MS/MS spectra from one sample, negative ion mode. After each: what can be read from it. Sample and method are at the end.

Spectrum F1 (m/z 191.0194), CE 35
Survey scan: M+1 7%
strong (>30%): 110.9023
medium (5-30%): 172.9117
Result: Best ion formula, uncertain: C6H7O7-. This scan alone may not settle the call. Much of the strong signal is not assigned to this ion. It comes off at 14.7 min.

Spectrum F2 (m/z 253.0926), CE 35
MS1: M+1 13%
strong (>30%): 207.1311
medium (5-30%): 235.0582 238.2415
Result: Best ion formula, uncertain: C9H17O8-. This scan alone may not settle the call. Much of the strong signal is not assigned to this ion. It comes off at 14.8 min.

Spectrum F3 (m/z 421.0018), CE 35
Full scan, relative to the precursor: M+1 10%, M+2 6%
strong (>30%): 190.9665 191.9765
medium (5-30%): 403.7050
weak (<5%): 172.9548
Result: Reads as inorganic or metal-containing ion. Confidence 0.65. It comes off at 14.8 min.

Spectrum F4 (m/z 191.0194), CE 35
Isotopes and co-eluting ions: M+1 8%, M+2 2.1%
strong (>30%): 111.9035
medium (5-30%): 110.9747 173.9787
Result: Reads as inorganic or metal-containing ion. Confidence 0.65. It comes off at 15.0 min.

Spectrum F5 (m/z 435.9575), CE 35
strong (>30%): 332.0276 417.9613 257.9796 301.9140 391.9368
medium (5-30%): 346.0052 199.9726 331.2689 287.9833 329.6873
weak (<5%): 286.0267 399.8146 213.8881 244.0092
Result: Reads as inorganic or metal-containing ion. Confidence 0.65. It comes off at 15.0 min.

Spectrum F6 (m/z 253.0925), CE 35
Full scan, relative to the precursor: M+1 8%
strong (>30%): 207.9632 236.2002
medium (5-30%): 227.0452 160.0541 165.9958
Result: Best ion formula, uncertain: C9H17O8-. This scan alone may not settle the call. Much of the strong signal is not assigned to this ion. It comes off at 15.0 min.

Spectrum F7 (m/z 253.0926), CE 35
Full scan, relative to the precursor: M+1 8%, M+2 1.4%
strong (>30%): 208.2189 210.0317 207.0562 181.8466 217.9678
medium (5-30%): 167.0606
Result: Best ion formula, uncertain: C9H17O8-. Much of the strong signal is not assigned to this ion. It comes off at 15.1 min.

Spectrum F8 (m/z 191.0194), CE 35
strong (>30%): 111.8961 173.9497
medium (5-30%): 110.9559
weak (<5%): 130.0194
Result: Reads as inorganic or metal-containing ion. This scan alone may not settle the call. Confidence 0.78. The spectrum may be mixed. It comes off at 15.1 min.

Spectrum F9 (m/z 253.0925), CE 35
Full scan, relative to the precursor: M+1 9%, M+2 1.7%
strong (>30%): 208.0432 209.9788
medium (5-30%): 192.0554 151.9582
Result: Best ion formula, uncertain: C9H17O8-. This scan alone may not settle the call. Much of the strong signal is not assigned to this ion. It comes off at 15.1 min.

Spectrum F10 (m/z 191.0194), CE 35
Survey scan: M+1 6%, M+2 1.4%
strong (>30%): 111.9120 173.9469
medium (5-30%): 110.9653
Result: Composition C6H7O7-; not identified further. This scan alone may not settle the call. Much of the strong signal is not assigned to this ion. It comes off at 15.1 min.

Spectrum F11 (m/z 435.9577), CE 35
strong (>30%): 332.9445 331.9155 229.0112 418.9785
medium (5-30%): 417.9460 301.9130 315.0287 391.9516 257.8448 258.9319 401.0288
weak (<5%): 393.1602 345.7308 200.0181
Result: Reads as inorganic or metal-containing ion. Confidence 0.65. It comes off at 15.2 min.

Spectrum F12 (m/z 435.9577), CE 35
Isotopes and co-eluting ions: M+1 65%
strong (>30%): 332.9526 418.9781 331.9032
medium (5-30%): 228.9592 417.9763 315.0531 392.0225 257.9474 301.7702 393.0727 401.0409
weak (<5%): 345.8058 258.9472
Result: Reads as inorganic or metal-containing ion. Confidence 0.65. It comes off at 15.3 min.

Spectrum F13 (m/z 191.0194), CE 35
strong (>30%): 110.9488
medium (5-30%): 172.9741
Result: Composition C6H7O7-; not identified further. This scan alone may not settle the call. Much of the strong signal is not assigned to this ion. The spectrum may be mixed. It comes off at 15.3 min.

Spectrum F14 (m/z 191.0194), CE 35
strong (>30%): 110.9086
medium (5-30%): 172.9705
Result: Composition C6H7O7-; not identified further. This scan alone may not settle the call. Much of the strong signal is not assigned to this ion. The spectrum may be mixed. It comes off at 15.3 min.

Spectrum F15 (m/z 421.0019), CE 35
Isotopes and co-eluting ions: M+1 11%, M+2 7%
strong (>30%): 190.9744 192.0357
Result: Reads as inorganic or metal-containing ion. This scan alone may not settle the call. Confidence 0.78. It comes off at 15.4 min.

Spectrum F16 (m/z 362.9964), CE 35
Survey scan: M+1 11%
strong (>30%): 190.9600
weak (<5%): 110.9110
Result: Reads as inorganic or metal-containing ion. Confidence 0.65. It comes off at 15.4 min.

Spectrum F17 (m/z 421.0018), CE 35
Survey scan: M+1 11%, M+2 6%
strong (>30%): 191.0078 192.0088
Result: Reads as inorganic or metal-containing ion. This scan alone may not settle the call. Confidence 0.78. It comes off at 15.4 min.

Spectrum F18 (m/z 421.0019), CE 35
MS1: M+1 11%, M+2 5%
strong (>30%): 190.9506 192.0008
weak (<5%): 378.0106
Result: Reads as inorganic or metal-containing ion. This scan alone may not settle the call. Confidence 0.78. It comes off at 15.5 min.

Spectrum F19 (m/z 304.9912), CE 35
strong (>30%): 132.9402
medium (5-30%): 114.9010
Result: Reads as inorganic or metal-containing ion. Confidence 0.65. It comes off at 15.5 min.

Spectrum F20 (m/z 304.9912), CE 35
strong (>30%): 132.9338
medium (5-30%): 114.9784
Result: Reads as inorganic or metal-containing ion. Confidence 0.65. It comes off at 15.6 min.

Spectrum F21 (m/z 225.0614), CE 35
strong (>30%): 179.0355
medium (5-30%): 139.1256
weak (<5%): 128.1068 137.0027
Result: Composition C7H13O8-; not identified further. This scan alone may not settle the call. Much of the strong signal is not assigned to this ion. It comes off at 15.6 min.

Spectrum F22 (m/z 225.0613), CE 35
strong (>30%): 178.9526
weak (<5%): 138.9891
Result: Composition C7H13O8-; not identified further. This scan alone may not settle the call. Much of the strong signal is not assigned to this ion. It comes off at 15.6 min.

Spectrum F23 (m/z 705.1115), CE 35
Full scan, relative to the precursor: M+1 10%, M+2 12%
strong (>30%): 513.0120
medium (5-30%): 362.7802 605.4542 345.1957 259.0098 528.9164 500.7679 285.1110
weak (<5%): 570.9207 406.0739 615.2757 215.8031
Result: Tentative formulas, best first: C28H32BrF2N2O12- (score 0.99, explains 44%). It comes off at 15.7 min.

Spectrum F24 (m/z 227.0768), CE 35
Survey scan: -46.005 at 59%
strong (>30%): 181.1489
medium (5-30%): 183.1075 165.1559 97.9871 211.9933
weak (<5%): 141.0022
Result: Composition C7H15O8-; not identified further. This ion alone may not settle the call. Much of the strong signal is not assigned to this ion. It comes off at 15.9 min.

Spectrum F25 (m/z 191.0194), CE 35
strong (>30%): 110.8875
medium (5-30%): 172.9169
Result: Best ion formula, uncertain: C6H7O7-. This scan alone may not settle the call. Much of the strong signal is not assigned to this ion. The spectrum may be mixed. It comes off at 15.9 min.

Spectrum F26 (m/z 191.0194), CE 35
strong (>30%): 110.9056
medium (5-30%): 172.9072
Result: Composition C6H7O7-; not identified further. This scan alone may not settle the call. Much of the strong signal is not assigned to this ion. The spectrum may be mixed. It comes off at 15.9 min.

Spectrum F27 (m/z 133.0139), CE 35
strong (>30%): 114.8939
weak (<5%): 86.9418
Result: Best ion formula, uncertain: C4H5O5-. Much of the strong signal is not assigned to this ion. It comes off at 16.0 min.

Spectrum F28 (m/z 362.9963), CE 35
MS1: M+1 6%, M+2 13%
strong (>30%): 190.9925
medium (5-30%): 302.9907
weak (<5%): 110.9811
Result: Reads as inorganic or metal-containing ion. This scan alone may not settle the call. Confidence 0.78. It comes off at 16.1 min.

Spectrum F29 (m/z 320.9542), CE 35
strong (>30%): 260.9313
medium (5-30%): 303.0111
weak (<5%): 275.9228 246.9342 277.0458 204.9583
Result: Reads as inorganic or metal-containing ion. Confidence 0.65. It comes off at 16.1 min.

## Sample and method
Listed for the study as a whole: Petroselinum crispum, blank sample
Instrument: LTQ-FT (Thermo Fisher Scientific)
This injection: treatment: cultivation shelf grown, 34S labeled; tissue: shoot; cultivar: Paramount; organism: Petroselinum crispum
Data set: LC-MS analysis of parsley
Repository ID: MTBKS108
